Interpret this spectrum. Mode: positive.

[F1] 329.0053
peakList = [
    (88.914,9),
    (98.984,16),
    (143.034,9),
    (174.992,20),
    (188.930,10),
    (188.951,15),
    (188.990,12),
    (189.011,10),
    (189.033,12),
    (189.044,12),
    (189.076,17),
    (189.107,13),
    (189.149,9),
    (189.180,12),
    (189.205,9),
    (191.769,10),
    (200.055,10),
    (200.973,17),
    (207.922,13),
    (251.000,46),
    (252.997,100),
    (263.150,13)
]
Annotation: No confident match or formula. Elutes at 1.9 min.

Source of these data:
Instrument: LTQ Orbitrap
Run type: blank
Method: positive ionization, DDA, LTQ Orbitrap
Study: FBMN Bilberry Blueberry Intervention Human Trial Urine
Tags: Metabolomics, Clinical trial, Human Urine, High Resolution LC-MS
